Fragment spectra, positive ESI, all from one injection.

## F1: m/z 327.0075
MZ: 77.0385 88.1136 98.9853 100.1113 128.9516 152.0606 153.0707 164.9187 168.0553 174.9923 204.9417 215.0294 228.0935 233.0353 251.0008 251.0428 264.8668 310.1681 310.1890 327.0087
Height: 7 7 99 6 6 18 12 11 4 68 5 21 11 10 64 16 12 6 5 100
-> Best ion formula, uncertain: C9H19Cl3O4P+. RT = 17.9 min

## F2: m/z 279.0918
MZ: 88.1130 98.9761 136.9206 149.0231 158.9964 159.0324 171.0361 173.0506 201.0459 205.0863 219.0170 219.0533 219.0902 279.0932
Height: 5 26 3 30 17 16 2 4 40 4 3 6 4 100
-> Triphenylphosphine oxide, O=P(c1ccccc1)(c1ccccc1)c1ccccc1 or a close isomer (C18H15OP, [M+H]+). RT = 17.9 min

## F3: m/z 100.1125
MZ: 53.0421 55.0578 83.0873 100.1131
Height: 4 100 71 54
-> Composition C6H14N+; not identified further. RT = 17.9 min

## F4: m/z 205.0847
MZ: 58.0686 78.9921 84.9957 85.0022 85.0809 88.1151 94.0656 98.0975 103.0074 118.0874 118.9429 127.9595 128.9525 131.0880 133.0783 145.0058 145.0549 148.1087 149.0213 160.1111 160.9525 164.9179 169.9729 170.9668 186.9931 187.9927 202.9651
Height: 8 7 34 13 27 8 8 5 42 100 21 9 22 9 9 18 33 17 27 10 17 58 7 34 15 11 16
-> Best ion formula, uncertain: C12H13O3+. This spectrum alone may not be enough to confirm it. Much of the strong signal is not assigned to this ion. RT = 17.9 min

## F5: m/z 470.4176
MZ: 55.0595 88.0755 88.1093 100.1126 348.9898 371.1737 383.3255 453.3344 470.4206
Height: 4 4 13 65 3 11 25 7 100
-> Best ion formula, uncertain: C28H56NO4+. A better scan would help confirm this. RT = 17.9 min.
Annotated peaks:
m/z 88.0755 C4H10NO+
m/z 100.1126 C6H14N+
m/z 470.4206 C28H56NO4+ precursor
Candidates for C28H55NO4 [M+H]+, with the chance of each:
CCCCCCCCCCCCCCCCCOC(=O)C(CC(C)C)N(C)C(=O)OCCC (0.05)
CCCCCCCCCCCCCCCCCCOC(=O)C(CC(C)C)N(C)C(=O)OCC (0.04)
CCCCCCCCCCCCCCCCOC(=O)C(CC(C)C)N(C)C(=O)OCC(C)C (0.04)
CCCCCCCCCCCCCCCOC(=O)C(CC(C)C)N(C)C(=O)OCC(C)(C)C (0.04)
CCCCCCCCCCCCCCCCOC(=O)C(CC(C)C)N(C)C(=O)OCCCC (0.03)
not listed (0.80)

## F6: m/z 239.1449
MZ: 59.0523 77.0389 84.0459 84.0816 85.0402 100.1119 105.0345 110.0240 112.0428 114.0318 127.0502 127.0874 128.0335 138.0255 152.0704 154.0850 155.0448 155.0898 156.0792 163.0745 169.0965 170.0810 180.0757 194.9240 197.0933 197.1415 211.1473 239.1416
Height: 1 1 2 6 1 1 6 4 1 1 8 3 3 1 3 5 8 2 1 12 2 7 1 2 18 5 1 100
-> Fragments with one fitting formula: 77.0389 C6H5+. RT = 18.0 min

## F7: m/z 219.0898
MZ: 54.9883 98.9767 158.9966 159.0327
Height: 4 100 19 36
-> Likely metal adduct ion. RT = 18.0 min

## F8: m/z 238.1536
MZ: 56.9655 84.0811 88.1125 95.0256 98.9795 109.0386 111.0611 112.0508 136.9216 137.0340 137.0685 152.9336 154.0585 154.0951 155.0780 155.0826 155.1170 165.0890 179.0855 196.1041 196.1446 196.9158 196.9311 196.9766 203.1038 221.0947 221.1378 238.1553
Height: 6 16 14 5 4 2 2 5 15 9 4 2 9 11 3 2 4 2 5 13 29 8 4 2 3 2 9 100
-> Fragments with one fitting formula: 88.1125 C5H14N+, 84.0811 C5H10N+. RT = 18.1 min

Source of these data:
Source: Homo sapiens
Treatment: rest
Material: plasma
Clinical group: scleroderma, low risk of PAH
Method: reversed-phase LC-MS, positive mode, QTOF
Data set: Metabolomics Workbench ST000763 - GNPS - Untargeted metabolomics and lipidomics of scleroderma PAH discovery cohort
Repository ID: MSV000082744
